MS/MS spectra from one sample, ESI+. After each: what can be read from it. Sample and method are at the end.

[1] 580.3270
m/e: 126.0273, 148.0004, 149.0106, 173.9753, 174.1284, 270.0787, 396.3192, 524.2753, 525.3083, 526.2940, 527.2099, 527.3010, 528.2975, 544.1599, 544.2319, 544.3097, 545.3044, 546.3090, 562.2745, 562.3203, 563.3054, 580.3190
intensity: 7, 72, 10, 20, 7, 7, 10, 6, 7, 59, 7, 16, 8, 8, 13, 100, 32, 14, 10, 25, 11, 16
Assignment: Tentative composition C29H51NNaO7S+. Retention 5.3 min.

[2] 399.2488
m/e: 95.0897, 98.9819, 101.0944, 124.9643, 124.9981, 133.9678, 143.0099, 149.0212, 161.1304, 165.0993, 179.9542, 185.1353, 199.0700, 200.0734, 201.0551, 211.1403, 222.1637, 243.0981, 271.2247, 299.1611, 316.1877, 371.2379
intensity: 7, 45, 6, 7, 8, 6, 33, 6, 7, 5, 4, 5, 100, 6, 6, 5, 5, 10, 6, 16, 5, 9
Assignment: Likely Tri(butoxyethyl)phosphate, CCCCOCCOP(=O)(OCCOCCCC)OCCOCCCC or a close isomer (C18H39O7P, [M+H]+). Likely class: Organic phosphoric acids and derivatives. Confidence 0.85. Retention 5.3 min.
Chance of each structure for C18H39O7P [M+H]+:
Tri(butoxyethyl)phosphate, CCCCOCCOP(=O)(OCCOCCCC)OCCOCCCC (0.43)
other (0.57)
Peak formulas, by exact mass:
101.0944 C6H13O+
124.9981 C2H6O4P+
143.0099 C2H8O5P+
161.1304 C12H17+
199.0700 C6H16O5P+
243.0981 C8H20O6P+ loss of C10H20O
271.2247 C16H31O3+ loss of C2H9O4P
299.1611 C12H28O6P+ loss of C6H12O

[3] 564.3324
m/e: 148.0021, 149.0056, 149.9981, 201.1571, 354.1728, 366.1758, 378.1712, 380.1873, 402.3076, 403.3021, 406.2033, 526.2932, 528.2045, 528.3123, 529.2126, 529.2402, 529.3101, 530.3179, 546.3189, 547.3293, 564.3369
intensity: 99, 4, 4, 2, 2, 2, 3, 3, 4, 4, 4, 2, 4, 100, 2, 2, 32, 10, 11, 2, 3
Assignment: Ion formula C29H51NNaO6S+; adduct and structure open. A better scan would help confirm this. Retention 5.4 min.

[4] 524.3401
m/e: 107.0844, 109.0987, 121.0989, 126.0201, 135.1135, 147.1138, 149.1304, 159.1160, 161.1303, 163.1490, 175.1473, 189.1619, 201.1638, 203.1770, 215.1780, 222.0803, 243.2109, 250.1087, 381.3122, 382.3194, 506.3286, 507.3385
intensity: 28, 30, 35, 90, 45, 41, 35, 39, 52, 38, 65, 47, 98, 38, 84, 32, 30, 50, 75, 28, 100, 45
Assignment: [M+H-H2O]+ of C29H51NO6S; a weak lead is 3alpha,7alpha-dihydroxy-5beta-cholestan-26-oyl taurine, CC(CCCC(C)C1CCC2C3C(O)CC4CC(O)CCC4(C)C3CCC12C)C(=O)NCCS(=O)(=O)O or something close to it. Likely class: Steroids and steroid derivatives. Confidence 0.51. Retention 5.4 min.
Chance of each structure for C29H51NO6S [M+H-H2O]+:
3alpha,7alpha-dihydroxy-5beta-cholestan-26-oyl taurine, CC(CCCC(C)C1CCC2C3C(O)CC4CC(O)CCC4(C)C3CCC12C)C(=O)NCCS(=O)(=O)O (0.41)
other (0.59)
Peak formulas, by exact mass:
107.0844 C8H11+
126.0201 C2H8NO3S+
149.1304 C11H17+
159.1160 C12H15+
161.1303 C12H17+
175.1473 C13H19+
189.1619 C14H21+
203.1770 C15H23+
215.1780 C16H23+
243.2109 C15H31S+
250.1087 C10H20NO4S+
381.3122 C27H41O+ loss of C2H9NO4S
382.3194 C27H42O+•
506.3286 C29H48NO4S+ loss of H2O

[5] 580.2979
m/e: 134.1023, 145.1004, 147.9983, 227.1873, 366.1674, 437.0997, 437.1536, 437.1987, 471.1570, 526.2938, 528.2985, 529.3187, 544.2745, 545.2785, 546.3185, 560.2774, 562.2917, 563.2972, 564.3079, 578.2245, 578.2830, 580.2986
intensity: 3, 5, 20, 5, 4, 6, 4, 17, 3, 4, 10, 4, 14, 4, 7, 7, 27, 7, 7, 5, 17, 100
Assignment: Neutral losses: 2 H2O to 544.2745. Low-mass fragments fit 145.1004 C11H13+. Retention 5.4 min.

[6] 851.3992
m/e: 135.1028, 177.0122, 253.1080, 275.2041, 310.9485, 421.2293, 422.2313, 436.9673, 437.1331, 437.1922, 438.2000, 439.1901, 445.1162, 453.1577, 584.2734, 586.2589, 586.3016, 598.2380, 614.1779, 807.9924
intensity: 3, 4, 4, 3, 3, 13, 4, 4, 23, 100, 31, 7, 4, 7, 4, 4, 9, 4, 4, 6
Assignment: Tentative composition C48H60NaO12+. A better scan would help confirm this. Confidence 0.71. Retention 5.4 min.
Peak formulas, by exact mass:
421.2293 C25H34NaO4+

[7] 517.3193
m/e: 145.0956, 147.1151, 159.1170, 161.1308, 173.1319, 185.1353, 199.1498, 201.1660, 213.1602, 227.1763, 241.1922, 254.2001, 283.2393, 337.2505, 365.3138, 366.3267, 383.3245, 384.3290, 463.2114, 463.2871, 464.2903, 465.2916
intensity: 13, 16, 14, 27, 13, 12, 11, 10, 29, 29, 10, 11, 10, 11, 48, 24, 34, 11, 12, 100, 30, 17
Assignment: C27H49O7S+; most likely C27H48O7S as [M+H]+. No structure assigned. Confidence 0.86. Retention 5.5 min.
Chance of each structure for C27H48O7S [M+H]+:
CC(CCCC(C)C1CCC2C3C(O)CC4CC(O)CCC4(C)C3CC(O)C12C)COS(=O)(=O)O (in silico) (0.13)
other (0.87)
Peak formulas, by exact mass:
147.1151 C11H15+
161.1308 C12H17+
173.1319 C13H17+
185.1353 C11H21S+
199.1498 C12H23S+
201.1660 C12H25S+
227.1763 C17H23+
241.1922 C18H25+
254.2001 C19H26+•
283.2393 C21H31+
337.2505 C24H33O+ loss of C3H16O6S
463.2871 C27H43O4S+ loss of 3 H2O

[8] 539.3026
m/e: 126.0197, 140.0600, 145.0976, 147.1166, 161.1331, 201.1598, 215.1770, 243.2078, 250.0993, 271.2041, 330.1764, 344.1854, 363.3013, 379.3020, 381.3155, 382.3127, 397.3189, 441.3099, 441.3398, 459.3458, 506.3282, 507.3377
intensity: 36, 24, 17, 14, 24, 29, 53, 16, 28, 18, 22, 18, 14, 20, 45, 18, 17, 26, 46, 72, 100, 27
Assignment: Tentative composition C27H48NaO7S+. A better scan would help confirm this. Retention 5.5 min.

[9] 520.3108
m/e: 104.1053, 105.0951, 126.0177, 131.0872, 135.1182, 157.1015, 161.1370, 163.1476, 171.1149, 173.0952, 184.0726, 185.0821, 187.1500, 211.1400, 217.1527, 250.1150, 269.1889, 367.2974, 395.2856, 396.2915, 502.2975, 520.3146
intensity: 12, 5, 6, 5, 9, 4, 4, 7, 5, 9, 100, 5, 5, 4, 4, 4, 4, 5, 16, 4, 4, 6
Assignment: Low-mass fragments fit 163.1476 C12H19+, 126.0177 C5H4NO3+, 104.1053 C5H14NO+. Retention 5.8 min.

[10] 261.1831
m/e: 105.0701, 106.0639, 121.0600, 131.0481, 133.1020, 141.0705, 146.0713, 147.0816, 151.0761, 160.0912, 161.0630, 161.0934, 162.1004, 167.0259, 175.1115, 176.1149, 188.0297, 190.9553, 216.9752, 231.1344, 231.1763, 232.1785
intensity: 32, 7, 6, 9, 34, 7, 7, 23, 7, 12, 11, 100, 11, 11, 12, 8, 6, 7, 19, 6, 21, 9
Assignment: Unknown. Retention 5.9 min.

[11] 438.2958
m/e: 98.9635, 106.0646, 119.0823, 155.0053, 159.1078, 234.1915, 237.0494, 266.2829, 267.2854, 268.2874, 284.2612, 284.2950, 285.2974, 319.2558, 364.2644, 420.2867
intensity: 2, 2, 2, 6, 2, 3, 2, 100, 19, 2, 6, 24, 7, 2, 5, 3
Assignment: Likely the lipid LPE O-16:1 (C21H44NO6P, [M+H]+). A better scan would help confirm this. Confidence 0.87. Retention 6.0 min.
Peak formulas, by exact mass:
266.2829 C18H36N+ loss of C3H9O6P

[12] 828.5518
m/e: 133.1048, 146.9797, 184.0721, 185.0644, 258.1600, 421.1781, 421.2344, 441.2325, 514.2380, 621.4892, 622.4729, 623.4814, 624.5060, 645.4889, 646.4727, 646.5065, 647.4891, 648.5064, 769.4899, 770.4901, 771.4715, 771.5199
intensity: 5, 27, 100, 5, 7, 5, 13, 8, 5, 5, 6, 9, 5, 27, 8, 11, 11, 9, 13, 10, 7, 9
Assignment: Tentative composition C48H79NO8P+. Likely class: Glycerophospholipids. Confidence 0.76. Retention 6.4 min.
Peak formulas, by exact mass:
184.0721 C5H15NO4P+
421.1781 C29H25O3+

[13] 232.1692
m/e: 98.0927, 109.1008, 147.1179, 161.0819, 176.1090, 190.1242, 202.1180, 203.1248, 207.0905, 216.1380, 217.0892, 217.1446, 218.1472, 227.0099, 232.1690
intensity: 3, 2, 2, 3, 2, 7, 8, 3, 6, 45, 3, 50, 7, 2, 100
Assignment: C15H22NO+; most likely C15H21NO as [M+H]+. No structure assigned. Confidence 0.82. Retention 6.5 min.
Peak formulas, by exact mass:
216.1380 C14H18NO+ loss of CH4
217.1446 C14H19NO+•
232.1690 precursor

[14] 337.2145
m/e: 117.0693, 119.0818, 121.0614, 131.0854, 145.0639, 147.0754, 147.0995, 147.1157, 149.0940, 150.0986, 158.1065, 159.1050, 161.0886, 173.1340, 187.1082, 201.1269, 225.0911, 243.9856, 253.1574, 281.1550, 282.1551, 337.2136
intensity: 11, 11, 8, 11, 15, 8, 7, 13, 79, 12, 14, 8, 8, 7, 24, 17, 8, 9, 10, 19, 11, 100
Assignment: Tentative composition C23H29O2+. Confidence 0.84. Retention 6.6 min.
Chance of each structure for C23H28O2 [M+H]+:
Pelretin, CC(C=CC1=C(C)CCCC1(C)C)=CC=Cc1ccc(C(=O)O)cc1 (0.11)
1,1,1',1',6,6'-hexamethyl-3,3'-spirobi[2H-indene]-5,5'-diol, Cc1cc2c(cc1O)C1(CC2(C)C)CC(C)(C)c2cc(C)c(O)cc21 (0.06)
COc1ccc2c(c1)C1(CC2(C)C)CC(C)(C)c2ccc(OC)cc21 (0.03)
other (0.80)
Peak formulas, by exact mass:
117.0693 C9H9+
131.0854 C10H11+
145.0639 C10H9O+ loss of C13H20O
147.1157 C11H15+ loss of C12H14O2
149.0940 C10H13O+ loss of C13H16O
158.1065 C12H14+•
201.1269 C14H17O+ loss of C9H12O
253.1574 C18H21O+ loss of C5H8O
337.2136 precursor

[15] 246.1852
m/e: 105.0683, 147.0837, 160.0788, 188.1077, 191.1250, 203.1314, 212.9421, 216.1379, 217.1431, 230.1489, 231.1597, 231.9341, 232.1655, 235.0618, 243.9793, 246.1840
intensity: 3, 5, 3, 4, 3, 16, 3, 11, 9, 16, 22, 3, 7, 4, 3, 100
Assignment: Tentative composition C16H24NO+. Retention 6.8 min.

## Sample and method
Source given for the study: animalia
Instrument: maXis
Preparation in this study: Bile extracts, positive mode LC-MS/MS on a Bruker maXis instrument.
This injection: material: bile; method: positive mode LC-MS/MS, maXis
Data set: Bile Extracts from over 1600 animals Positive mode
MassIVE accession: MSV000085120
